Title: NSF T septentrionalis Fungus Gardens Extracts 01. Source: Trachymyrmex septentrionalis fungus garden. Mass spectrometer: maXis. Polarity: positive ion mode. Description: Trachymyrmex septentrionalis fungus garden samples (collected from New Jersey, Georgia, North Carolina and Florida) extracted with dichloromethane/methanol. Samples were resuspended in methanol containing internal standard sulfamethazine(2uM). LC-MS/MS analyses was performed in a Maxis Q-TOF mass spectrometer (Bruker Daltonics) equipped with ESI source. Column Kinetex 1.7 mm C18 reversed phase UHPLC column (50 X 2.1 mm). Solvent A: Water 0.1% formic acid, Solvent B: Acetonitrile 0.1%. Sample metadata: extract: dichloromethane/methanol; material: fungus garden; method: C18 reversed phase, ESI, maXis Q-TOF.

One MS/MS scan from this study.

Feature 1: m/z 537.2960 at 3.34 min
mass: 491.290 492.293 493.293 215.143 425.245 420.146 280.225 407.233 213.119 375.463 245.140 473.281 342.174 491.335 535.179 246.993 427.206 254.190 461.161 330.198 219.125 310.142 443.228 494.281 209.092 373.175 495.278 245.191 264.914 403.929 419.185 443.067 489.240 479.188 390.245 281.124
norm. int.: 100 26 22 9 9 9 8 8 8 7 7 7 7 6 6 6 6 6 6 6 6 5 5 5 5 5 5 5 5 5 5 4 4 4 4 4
ion: [C30H39N2O4+ (loss of CH2O2)] - - [C15H19O+] [C25H33N2O4+ (loss of C6H8O2)] - - [C25H31N2O3+ (loss of C6H10O3)] - - - [C30H37N2O3+ (loss of CH2O2 + H2O)] - - - - - [C18H24N+] - - - [C19H20NO3+] - - [C10H13N2O3+] [C20H25N2O5+ (loss of C11H16O)] - [C17H25O+] - - [C26H27O5+ (loss of C5H14N2O)] - [C29H33N2O5+ (loss of C2H8O)] - - -
ID: Best ion formula, uncertain: C31H41N2O6+.
